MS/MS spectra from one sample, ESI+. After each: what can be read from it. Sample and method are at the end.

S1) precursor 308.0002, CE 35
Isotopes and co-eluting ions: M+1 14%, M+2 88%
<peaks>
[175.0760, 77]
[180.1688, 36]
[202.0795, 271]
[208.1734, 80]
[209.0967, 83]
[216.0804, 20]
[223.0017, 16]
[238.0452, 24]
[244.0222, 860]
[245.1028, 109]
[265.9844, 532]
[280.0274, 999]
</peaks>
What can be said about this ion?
Likely inorganic or metal-containing ion. A better scan would help confirm this. Elutes at 5.9 min.

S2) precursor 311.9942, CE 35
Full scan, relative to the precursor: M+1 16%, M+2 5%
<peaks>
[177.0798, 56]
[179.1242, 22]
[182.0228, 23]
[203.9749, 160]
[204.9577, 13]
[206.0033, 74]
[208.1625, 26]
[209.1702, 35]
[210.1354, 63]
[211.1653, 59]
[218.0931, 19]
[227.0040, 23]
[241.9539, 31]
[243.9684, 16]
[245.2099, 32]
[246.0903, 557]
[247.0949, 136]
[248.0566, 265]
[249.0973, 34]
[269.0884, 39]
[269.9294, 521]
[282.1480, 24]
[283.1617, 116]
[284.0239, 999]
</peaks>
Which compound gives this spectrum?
Likely inorganic or metal-containing ion. A better scan would help confirm this. Elutes at 5.9 min.

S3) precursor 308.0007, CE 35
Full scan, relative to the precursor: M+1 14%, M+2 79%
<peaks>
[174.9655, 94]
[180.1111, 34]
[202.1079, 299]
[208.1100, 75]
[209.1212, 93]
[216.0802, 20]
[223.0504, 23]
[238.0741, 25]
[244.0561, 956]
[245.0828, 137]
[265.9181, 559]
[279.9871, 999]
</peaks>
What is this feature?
Likely inorganic or metal-containing ion. A better scan would help confirm this. Elutes at 5.9 min.

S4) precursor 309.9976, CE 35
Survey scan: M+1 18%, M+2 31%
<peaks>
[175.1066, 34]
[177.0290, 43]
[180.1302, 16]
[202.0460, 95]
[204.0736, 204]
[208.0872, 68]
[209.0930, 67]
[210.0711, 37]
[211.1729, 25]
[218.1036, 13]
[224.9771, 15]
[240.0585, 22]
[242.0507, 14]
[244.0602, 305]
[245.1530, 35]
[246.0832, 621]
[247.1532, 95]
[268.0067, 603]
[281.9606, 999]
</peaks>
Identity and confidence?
Likely inorganic or metal-containing ion. A better scan would help confirm this. Elutes at 5.9 min.

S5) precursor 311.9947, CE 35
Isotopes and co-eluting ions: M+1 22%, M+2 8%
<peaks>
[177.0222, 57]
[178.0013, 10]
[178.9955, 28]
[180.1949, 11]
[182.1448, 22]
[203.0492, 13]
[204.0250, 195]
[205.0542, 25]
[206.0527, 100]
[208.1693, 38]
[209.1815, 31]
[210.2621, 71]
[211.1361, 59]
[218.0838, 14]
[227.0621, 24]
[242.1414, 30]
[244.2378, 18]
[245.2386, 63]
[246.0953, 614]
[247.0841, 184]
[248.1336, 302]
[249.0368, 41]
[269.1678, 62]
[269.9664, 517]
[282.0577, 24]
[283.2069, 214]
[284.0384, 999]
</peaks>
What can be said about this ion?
Likely inorganic or metal-containing ion. A better scan would help confirm this. Elutes at 5.9 min.

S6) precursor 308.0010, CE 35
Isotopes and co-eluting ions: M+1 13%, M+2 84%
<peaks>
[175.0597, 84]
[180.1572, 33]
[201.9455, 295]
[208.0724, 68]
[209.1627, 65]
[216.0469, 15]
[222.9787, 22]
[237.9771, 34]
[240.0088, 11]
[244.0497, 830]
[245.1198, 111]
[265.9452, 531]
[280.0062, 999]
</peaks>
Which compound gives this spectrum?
Likely inorganic or metal-containing ion. A better scan would help confirm this. Elutes at 5.9 min.

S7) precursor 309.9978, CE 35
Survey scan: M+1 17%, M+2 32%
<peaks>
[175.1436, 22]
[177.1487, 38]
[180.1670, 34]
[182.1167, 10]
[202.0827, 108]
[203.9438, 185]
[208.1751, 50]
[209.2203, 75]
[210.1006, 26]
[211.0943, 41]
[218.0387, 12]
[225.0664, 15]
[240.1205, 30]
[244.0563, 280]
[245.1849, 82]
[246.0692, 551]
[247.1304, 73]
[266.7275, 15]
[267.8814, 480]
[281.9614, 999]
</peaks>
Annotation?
Likely inorganic or metal-containing ion. A better scan would help confirm this. Elutes at 5.9 min.

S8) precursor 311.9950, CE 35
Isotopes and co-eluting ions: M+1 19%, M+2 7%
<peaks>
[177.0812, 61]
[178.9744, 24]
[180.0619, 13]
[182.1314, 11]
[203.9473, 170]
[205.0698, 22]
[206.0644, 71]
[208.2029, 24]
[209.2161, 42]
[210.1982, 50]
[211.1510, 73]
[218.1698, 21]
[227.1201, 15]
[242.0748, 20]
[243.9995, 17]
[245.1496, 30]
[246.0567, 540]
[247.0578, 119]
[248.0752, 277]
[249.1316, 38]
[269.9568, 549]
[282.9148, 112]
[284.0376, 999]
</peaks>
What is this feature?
Likely inorganic or metal-containing ion. A better scan would help confirm this. Elutes at 5.9 min.

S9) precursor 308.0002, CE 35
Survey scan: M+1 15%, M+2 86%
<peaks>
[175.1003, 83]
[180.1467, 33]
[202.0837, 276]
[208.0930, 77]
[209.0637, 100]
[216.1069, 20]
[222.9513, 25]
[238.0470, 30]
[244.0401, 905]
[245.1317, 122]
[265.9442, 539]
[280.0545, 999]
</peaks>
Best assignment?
Likely inorganic or metal-containing ion. A better scan would help confirm this. Elutes at 5.9 min.

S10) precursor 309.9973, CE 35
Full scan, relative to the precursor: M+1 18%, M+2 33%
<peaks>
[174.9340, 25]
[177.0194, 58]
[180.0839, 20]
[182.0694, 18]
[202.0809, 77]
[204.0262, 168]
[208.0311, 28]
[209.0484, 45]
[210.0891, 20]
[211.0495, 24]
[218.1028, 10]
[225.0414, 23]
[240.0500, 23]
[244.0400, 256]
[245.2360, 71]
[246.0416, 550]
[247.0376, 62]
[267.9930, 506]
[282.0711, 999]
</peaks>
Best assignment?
Likely inorganic or metal-containing ion. A better scan would help confirm this. Elutes at 5.9 min.

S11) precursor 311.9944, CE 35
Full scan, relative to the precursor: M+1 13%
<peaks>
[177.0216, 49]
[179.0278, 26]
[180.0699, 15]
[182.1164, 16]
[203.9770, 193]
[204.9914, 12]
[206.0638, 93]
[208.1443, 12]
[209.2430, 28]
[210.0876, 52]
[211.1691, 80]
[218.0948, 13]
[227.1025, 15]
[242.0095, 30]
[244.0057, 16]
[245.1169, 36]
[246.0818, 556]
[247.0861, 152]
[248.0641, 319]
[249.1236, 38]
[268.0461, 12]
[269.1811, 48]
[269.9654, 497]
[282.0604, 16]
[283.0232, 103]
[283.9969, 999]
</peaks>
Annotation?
Likely inorganic or metal-containing ion. A better scan would help confirm this. Elutes at 5.9 min.

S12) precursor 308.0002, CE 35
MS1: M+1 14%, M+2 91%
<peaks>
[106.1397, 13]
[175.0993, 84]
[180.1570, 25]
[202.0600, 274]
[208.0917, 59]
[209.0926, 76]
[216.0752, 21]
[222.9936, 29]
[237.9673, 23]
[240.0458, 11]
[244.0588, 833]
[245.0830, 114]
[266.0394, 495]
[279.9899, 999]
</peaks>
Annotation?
Likely inorganic or metal-containing ion. A better scan would help confirm this. Elutes at 6.0 min.

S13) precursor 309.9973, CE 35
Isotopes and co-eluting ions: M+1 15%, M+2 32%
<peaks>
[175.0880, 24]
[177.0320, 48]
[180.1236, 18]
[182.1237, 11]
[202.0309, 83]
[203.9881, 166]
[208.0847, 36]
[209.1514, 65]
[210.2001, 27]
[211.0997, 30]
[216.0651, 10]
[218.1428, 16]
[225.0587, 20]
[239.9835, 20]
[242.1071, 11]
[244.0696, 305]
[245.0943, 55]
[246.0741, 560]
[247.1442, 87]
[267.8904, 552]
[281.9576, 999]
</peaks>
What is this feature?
Likely inorganic or metal-containing ion. A better scan would help confirm this. Elutes at 6.0 min.

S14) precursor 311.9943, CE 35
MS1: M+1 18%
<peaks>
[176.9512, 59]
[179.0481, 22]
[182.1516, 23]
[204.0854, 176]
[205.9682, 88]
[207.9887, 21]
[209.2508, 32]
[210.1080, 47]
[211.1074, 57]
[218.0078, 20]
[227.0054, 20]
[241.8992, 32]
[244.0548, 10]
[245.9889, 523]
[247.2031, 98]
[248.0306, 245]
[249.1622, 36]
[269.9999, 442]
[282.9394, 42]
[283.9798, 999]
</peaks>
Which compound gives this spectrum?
Likely inorganic or metal-containing ion. A better scan would help confirm this. Elutes at 6.0 min.

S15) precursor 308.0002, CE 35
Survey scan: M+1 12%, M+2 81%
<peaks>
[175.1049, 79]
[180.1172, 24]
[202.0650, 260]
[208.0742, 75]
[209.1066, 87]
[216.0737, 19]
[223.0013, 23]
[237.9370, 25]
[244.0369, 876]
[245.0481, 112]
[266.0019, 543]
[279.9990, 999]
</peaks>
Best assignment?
Likely inorganic or metal-containing ion. A better scan would help confirm this. Elutes at 6.0 min.

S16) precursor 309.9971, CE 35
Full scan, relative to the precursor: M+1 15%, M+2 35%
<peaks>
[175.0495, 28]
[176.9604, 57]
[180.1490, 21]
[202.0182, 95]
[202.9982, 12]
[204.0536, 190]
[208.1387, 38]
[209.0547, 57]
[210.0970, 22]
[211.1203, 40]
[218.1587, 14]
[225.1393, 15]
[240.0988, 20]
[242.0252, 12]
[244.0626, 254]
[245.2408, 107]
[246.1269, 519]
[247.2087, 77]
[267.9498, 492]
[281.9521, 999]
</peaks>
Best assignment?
Likely inorganic or metal-containing ion. A better scan would help confirm this. Elutes at 6.0 min.

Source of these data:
Study organism: Brassica oleracea var. capitata
Instrument: LTQ-FT (Thermo Fisher Scientific)
Run details: tissue: leaf; cultivar: Hatukoi; organism: Brassica oleracea var. capitata
Study: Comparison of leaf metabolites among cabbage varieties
